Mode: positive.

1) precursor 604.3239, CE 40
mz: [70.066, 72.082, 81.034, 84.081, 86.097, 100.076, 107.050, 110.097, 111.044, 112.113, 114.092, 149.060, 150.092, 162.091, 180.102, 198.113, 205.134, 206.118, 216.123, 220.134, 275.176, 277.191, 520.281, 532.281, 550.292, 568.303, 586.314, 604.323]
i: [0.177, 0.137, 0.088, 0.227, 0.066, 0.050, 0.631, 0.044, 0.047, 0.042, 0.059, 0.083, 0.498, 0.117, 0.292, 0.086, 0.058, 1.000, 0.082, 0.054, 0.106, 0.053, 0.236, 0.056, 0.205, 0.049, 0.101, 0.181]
label: ["C4H8N+", "C4H10N+", "C5H5O+", "C5H10N+", "C5H12N+", "C5H10NO+", "C7H7O+", "C7H12N+", "C6H7O2+", "C7H14N+", "C6H12NO+", "C9H9O2+", "C9H12NO+", "C10H12NO+", "C10H14NO2+", "C10H16NO3+", "C12H17N2O+", "C12H16NO2+", "C10H18NO4+", "C13H18NO2+", "C16H23N2O2+", "C16H25N2O2+", "C30H38N3O5+ loss of CH8O4", "C31H38N3O5+ loss of H8O4", "C31H40N3O6+ loss of 3 H2O", "C31H42N3O7+ loss of 2 H2O", "C31H44N3O8+ loss of H2O", "C31H46N3O9+ (precursor)"]
Annotation: Tentative composition C31H46N3O9+. Retention time: 2.6 min.
Ranked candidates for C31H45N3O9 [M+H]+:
O=C(CCc1ccc(O)cc1)NCCCN(CCCCNCC(=O)C(O)C(O)C(O)CO)C(=O)CCc1ccc(O)cc1 (in silico), p=0.14
other, p=0.86

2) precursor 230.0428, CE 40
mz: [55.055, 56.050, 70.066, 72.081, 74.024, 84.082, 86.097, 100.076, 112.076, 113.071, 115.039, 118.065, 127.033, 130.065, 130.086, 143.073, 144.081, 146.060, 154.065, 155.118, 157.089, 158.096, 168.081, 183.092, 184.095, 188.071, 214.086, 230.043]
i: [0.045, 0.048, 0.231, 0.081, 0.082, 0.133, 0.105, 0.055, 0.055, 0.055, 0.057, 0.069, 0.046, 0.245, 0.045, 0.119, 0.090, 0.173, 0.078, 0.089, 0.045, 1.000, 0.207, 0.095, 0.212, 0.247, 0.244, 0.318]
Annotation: Ion formula C10H9NNaO4+; adduct and structure open. Another ion of the same compound would help confirm this. Much of the strong signal is not assigned to this ion. Retention time: 2.6 min.

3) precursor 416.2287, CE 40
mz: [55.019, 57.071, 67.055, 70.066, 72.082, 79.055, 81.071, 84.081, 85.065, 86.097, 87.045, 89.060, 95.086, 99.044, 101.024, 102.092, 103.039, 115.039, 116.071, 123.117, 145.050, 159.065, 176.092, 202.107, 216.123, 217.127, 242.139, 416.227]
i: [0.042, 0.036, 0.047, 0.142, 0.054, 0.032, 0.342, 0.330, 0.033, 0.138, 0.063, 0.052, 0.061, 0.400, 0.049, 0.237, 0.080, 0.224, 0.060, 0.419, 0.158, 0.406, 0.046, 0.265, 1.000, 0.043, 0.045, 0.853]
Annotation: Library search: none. Formula candidates: C20H34NO8+, score 0.87. If C20H34NO8+: assigned ions: 242.139 C12H20NO4+, 216.123 C10H18NO4+, 202.107 C9H16NO4+, 176.092 C7H14NO4+, 159.065 C7H11O4+, 145.050 C6H9O4+, 123.117 C9H15+, 115.039 C5H7O3+, 103.039 C4H7O3+, 101.024 C4H5O3+, 99.044 C5H7O2+, 95.086 C7H11+, 89.060 C4H9O2+, 87.045 C4H7O2+, 81.071 C6H9+, 67.055 C5H7+, 55.019 C3H3O+. Retention time: 2.7 min.

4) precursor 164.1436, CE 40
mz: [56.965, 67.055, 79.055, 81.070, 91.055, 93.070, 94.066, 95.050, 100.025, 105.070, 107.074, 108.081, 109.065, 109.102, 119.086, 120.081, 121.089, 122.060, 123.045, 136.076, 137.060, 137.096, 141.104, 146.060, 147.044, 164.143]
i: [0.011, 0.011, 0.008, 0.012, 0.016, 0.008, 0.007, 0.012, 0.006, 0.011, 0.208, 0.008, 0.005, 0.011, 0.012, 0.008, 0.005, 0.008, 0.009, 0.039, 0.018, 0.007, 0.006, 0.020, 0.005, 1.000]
label: [null, "C5H7+ loss of C6H11N", "C6H7+ loss of C5H11N", "C6H9+ loss of C5H9N", "C7H7+ loss of C4H11N", null, null, null, null, "C8H9+ loss of C3H9N", "C7H9N+•", null, null, "C8H13+ loss of C3H5N", "C9H11+ loss of C2H7N", null, null, null, null, null, null, null, null, null, null, "C11H18N+ (precursor)"]
Annotation: C11H18N+; most likely C11H17N as [M+H]+. No structure assigned. Retention time: 2.8 min.

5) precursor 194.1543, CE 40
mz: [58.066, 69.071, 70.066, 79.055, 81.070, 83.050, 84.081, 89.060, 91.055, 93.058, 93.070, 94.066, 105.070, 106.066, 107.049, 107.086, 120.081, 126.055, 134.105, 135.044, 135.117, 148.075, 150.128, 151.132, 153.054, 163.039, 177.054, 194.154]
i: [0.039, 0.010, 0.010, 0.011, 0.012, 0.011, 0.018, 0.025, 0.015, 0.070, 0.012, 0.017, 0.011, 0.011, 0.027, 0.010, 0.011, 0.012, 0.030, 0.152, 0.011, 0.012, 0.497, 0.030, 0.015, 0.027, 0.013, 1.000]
label: ["C3H8N+", null, null, null, null, null, null, null, null, "C6H7N+•", null, null, null, null, "C7H7O+ loss of C5H13N", null, null, null, null, null, null, null, "C10H16N+ loss of C2H4O", null, null, null, null, "C12H20NO+ (precursor)"]
Annotation: Tentative composition C12H20NO+. Retention time: 2.6 min.

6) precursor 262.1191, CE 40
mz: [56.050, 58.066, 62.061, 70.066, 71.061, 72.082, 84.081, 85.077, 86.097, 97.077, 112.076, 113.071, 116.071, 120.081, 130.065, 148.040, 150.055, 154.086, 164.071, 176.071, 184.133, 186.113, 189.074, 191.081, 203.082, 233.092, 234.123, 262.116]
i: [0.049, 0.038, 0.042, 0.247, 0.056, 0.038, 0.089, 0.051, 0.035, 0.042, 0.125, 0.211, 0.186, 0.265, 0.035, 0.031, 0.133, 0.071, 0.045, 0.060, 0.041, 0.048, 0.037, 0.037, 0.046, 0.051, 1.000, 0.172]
label: ["C3H6N+", null, "C2H8NO+", "C4H8N+", "C3H7N2+", null, "C5H10N+", "C4H9N2+", null, "C5H9N2+", "C6H10NO+", "C5H9N2O+", "C5H10NO2+", "C8H10N+", null, null, "C8H8NO2+", "C8H12NO2+", "C9H10NO2+ loss of C4H6N2O", "C10H10NO2+ loss of C3H6N2O", null, null, null, null, "C11H11N2O2+ loss of C2H5NO", "C12H13N2O3+ loss of CH3N", null, null]
Annotation: C13H16N3O3+; most likely C13H15N3O3 as [M+H]+. No structure assigned. Retention time: 2.6 min.

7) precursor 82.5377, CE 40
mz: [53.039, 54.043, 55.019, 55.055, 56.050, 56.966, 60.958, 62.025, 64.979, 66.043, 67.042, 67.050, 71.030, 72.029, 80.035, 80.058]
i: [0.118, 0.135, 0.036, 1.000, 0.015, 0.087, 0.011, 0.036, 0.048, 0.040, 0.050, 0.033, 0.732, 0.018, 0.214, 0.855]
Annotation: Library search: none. No confident formula. The spectrum may be mixed. Retention time: 2.6 min.

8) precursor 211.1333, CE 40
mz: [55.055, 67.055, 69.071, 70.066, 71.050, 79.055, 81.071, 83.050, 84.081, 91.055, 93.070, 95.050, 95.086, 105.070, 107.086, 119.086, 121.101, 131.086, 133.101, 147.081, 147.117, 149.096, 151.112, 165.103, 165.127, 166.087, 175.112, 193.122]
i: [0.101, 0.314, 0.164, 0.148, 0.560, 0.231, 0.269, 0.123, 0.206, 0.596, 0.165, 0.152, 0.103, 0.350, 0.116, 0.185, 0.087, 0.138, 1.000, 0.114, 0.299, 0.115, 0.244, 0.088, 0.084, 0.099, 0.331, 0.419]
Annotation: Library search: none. No confident formula. Losses from the precursor: H2O to 193.122, 2 H2O to 175.112, C2H4O2 to 151.112, CH2O2 + H2O to 147.117. Low-mass fragments fit 147.117 C11H15+, 133.101 C10H13+, 121.101 C9H13+, 119.086 C9H11+, 107.086 C8H11+, 105.070 C8H9+, 95.086 C7H11+, 95.050 C6H7O+, 93.070 C7H9+, 91.055 C7H7+, 83.050 C5H7O+, 81.071 C6H9+, 79.055 C6H7+, 71.050 C4H7O+, 69.071 C5H9+, 67.055 C5H7+, 55.055 C4H7+. Retention time: 2.7 min.

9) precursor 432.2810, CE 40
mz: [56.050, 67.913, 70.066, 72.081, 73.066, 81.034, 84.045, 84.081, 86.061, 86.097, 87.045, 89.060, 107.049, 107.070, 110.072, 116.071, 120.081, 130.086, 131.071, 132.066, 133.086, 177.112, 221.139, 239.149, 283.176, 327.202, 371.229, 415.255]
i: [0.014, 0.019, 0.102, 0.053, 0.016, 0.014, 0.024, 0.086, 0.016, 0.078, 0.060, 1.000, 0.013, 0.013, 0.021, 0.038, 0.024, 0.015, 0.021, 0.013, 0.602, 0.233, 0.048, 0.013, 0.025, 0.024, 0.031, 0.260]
label: [null, null, null, null, null, null, null, null, null, null, "C4H7O2+", "C4H9O2+ (piece *CCOCCO)", null, null, null, null, null, null, null, null, "C6H13O3+ (piece *CCOCCOCCO)", "C8H17O4+ (piece *CCOCCOCCOCCO)", "C10H21O5+ (piece *CCOCCOCCOCCOCCO)", null, null, null, null, "C18H39O10+ loss of NH3"]
Annotation: [M+NH4]+ of C18H38O10, probably Nonaethylene glycol, OCCOCCOCCOCCOCCOCCOCCOCCOCCO. Class: Organooxygen compounds. Retention time: 2.7 min.
Ranked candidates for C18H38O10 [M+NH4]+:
Nonaethylene glycol, OCCOCCOCCOCCOCCOCCOCCOCCOCCO, p=0.86
other, p=0.14

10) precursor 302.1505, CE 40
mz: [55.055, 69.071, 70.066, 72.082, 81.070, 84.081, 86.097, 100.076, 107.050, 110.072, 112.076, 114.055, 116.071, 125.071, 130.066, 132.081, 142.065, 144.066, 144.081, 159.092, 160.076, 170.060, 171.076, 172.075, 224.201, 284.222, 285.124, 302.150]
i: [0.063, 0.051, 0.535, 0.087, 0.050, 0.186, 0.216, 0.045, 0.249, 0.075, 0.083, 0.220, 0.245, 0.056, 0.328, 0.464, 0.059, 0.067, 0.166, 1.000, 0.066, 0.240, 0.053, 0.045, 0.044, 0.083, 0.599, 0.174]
label: ["C4H7+", "C5H9+", "C4H8N+", "C4H10N+", "C6H9+", "C5H10N+", "C5H12N+", "C5H10NO+", "C7H7O+", "C5H8N3+", "C6H10NO+", "C5H8NO2+", "C5H10NO2+", "C6H9N2O+", "C9H8N+", "C9H10N+", "C10H8N+", "C6H10NO3+", "C10H10N+", "C10H11N2+", "C10H10NO+", "C11H8NO+", null, "C11H10NO+", null, null, "C16H17N2O3+ loss of NH3", "C16H20N3O3+ (precursor)"]
Annotation: Likely trp-pro, NC(Cc1c[nH]c2ccccc12)C(=O)N1CCCC1C(=O)O or a close isomer (C16H19N3O3, [M+H]+). The spectrum may be mixed. Retention time: 2.7 min.
Ranked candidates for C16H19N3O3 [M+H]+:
trp-pro, NC(Cc1c[nH]c2ccccc12)C(=O)N1CCCC1C(=O)O, p=0.77
other, p=0.23

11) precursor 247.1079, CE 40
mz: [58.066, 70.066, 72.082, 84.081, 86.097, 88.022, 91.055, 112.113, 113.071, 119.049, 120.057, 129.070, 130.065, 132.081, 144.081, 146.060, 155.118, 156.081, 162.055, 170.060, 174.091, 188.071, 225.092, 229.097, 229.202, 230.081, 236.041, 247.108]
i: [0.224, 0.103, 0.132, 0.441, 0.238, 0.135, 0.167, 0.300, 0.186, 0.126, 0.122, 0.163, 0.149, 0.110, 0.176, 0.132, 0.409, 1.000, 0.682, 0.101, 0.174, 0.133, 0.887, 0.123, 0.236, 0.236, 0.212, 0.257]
label: ["C3H8N+", "C4H8N+", "C4H10N+", "C5H10N+", null, null, "C7H7+", null, "C5H9N2O+", "C8H7O+", "C8H8O+•", "C10H9+", "C9H8N+", "C9H10N+", "C10H10N+", "C9H8NO+", null, "C11H10N+ loss of C2H5NO3", "C9H8NO2+ loss of C4H7NO", "C11H8NO+ loss of C2H7NO2", "C11H12NO+ loss of C2H3NO2", "C11H10NO2+ loss of C2H5NO", null, "C13H13N2O2+ loss of H2O", null, "C13H12NO3+ loss of NH3", null, "C13H15N2O3+ (precursor)"]
Annotation: Tentative composition C13H15N2O3+. Retention time: 2.6 min.

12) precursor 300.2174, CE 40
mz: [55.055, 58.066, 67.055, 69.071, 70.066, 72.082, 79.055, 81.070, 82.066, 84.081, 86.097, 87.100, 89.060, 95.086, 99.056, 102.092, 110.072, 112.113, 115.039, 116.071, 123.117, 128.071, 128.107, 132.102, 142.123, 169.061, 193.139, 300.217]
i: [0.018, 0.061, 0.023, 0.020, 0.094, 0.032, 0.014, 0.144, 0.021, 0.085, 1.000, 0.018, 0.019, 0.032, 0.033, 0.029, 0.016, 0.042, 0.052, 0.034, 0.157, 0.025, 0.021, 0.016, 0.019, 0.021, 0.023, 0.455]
label: [null, "C3H8N+", null, null, "C4H8N+", null, null, "C6H9+", null, "C5H10N+", "C5H12N+", null, null, null, null, null, null, "C7H14N+", "C5H7O3+", null, "C9H15+", null, null, null, null, null, null, "C16H30NO4+ (precursor)"]
Annotation: C16H30NO4+; most likely C16H29NO4 as [M+H]+. No structure assigned. Retention time: 2.7 min.
Ranked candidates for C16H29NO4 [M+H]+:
CCN1C(C)(C)CC(OC(=O)CCC(=O)OC)CC1(C)C, p=0.31
CCN1C(C)(C)CC(OC(=O)CCCC(=O)O)CC1(C)C (in silico), p=0.10
other, p=0.59

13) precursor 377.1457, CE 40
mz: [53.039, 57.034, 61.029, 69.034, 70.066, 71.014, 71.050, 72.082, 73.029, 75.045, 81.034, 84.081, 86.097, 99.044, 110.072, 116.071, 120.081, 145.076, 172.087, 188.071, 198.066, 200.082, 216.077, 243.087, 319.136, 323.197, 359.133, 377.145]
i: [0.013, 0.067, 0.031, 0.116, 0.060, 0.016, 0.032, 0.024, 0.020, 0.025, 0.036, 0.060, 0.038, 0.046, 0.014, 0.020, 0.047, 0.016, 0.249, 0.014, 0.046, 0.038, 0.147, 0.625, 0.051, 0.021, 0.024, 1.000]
label: [null, "C3H5O+", "C2H5O2+", "C4H5O+", "C4H8N+", null, "C4H7O+", null, null, null, "C5H5O+", "C5H10N+", "C5H12N+", "C5H7O2+", null, null, "C8H10N+", null, "C10H10N3+", null, "C11H8N3O+", "C11H10N3O+", "C11H10N3O2+", "C11H15O6+", null, null, null, "C17H21N4O6+ (precursor)"]
Annotation: [M+H]+ of C17H20N4O6, probably Riboflavin, Cc1cc2nc3c(=O)[nH]c(=O)nc-3n(CC(O)C(O)C(O)CO)c2cc1C. This scan alone may not settle the call. Retention time: 2.6 min.
Ranked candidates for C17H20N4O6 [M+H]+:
Riboflavin, Cc1cc2nc3c(=O)[nH]c(=O)nc-3n(CC(O)C(O)C(O)CO)c2cc1C, p=0.85
Cc1cc2nc3[nH]c(=O)n(CC(O)C(O)C(O)CO)c(=O)c3nc2cc1C, p=0.03
other, p=0.12

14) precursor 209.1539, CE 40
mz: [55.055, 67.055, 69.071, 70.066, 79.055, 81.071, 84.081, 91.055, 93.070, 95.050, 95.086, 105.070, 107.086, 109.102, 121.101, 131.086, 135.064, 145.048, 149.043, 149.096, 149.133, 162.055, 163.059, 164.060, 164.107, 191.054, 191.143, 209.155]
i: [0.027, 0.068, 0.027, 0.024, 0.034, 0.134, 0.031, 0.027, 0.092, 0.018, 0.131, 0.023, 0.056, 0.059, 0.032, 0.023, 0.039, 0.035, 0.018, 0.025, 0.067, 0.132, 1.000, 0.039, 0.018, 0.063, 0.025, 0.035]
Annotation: Ion formula C13H21O2+; adduct and structure open. Much of the strong signal is not assigned to this ion. The spectrum may be mixed. Retention time: 2.7 min.

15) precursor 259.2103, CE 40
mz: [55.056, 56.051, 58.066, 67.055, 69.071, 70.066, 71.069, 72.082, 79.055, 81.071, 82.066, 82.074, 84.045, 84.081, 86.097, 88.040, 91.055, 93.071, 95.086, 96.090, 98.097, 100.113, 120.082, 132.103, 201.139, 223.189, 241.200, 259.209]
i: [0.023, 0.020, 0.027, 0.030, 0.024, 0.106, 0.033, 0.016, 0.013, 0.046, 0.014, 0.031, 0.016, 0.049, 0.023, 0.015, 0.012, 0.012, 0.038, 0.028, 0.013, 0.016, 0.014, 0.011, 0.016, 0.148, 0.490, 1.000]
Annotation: Ion formula C14H28NO3+; adduct and structure open. The selected precursor is its M+1 isotope peak. Retention time: 2.7 min.

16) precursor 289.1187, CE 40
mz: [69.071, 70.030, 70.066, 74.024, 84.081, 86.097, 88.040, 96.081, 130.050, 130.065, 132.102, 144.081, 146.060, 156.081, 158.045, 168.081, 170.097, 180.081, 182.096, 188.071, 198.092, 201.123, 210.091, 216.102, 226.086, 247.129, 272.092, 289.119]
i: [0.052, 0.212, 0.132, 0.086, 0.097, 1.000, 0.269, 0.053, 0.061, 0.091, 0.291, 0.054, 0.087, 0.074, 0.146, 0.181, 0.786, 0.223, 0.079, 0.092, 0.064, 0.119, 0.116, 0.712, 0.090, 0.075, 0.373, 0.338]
label: ["C5H9+", "C3H4NO+", "C4H8N+", "C2H4NO2+", "C5H10N+", "C5H12N+", "C3H6NO2+", "C6H10N+", "C5H8NO3+", "C9H8N+", null, "C10H10N+", "C9H8NO+", "C11H10N+", "C6H8NO4+", "C12H10N+", "C12H12N+", "C13H10N+", null, "C11H10NO2+", "C13H12NO+ loss of C2H5NO3", null, "C14H12NO+ loss of CH5NO3", "C13H14NO2+ loss of C2H3NO2", "C14H12NO2+ loss of CH5NO2", null, "C15H14NO4+ loss of NH3", "C15H17N2O4+ (precursor)"]
Annotation: C15H17N2O4+; most likely C15H16N2O4 as [M+H]+. No structure assigned. The spectrum may be mixed. Retention time: 2.7 min.
Ranked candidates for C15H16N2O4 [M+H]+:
O=C(O)CCC1NC(C(=O)O)Cc2c1[nH]c1ccccc21, p=0.26
other, p=0.74

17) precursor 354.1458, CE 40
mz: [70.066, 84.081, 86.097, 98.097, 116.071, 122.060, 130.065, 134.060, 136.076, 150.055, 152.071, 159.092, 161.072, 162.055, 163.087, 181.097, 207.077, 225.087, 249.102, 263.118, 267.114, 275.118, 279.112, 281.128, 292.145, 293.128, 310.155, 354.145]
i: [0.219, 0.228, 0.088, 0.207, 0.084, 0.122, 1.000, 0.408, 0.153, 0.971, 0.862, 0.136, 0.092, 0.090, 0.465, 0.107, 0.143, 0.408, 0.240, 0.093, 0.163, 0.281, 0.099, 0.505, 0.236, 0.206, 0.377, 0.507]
label: ["C4H8N+", "C5H10N+", "C5H12N+", "C6H12N+", "C5H10NO2+", "C7H8NO+", "C9H8N+", "C8H8NO+", "C8H10NO+", "C8H8NO2+", "C8H10NO2+", "C10H11N2+", "C9H9N2O+", "C9H8NO2+", "C9H11N2O+", "C9H13N2O2+", "C10H11N2O3+", "C10H13N2O4+", "C13H15NO4+•", "C17H15N2O+ loss of C2H5NO3", "C16H15N2O2+ loss of C3H5NO2", "C18H15N2O+ loss of CH5NO3", null, "C17H17N2O2+ loss of C2H3NO2", "C18H18N3O+ loss of CH2O3", null, "C18H20N3O2+ loss of CO2", "C19H20N3O4+ (precursor)"]
Annotation: C19H20N3O4+; most likely C19H19N3O4 as [M+H]+. No structure assigned. Retention time: 2.7 min.
Ranked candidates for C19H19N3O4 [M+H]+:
Cc1ncc(CO)c(C2NC(C(=O)O)Cc3c2[nH]c2ccccc32)c1O, p=0.46
Cc1ncc(CO)c(C=NC(Cc2c[nH]c3ccccc23)C(=O)O)c1O, p=0.09
O=C(O)C1=CC(=CC=NC(Cc2c[nH]c3ccccc23)C(=O)O)CCN1, p=0.03
other, p=0.42

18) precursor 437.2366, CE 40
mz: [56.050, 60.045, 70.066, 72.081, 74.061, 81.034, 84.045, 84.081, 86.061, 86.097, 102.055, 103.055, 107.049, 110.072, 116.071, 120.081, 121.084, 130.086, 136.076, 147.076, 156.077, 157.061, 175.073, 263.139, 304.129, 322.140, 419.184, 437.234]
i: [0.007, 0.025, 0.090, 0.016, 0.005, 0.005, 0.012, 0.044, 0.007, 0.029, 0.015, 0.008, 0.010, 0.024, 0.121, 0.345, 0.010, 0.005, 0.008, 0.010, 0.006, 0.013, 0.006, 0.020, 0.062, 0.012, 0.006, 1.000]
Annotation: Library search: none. No confident formula. Low-mass fragments fit 120.081 C8H10N+, 116.071 C5H10NO2+, 86.097 C5H12N+, 84.081 C5H10N+, 70.066 C4H8N+, 60.045 C2H6NO+. Retention time: 2.7 min.

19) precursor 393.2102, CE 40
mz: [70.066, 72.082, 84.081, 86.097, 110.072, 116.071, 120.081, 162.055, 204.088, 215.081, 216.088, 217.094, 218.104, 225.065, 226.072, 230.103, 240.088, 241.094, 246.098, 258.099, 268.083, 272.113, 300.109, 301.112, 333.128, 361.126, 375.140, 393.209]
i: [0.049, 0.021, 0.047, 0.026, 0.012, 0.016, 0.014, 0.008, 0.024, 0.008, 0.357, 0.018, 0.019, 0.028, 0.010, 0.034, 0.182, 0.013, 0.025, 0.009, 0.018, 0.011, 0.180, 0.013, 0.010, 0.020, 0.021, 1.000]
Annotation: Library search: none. No confident formula. Low-mass fragments fit 86.097 C5H12N+, 84.081 C5H10N+, 72.082 C4H10N+, 70.066 C4H8N+. The spectrum may be mixed. Retention time: 2.6 min.

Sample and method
Source: Mus musculus
Acquired on: ABI Sciex 5600 TripleTOF
Run details: treatment: ovariectomy plus saline injection; material: Feces; sample source: feces
Study: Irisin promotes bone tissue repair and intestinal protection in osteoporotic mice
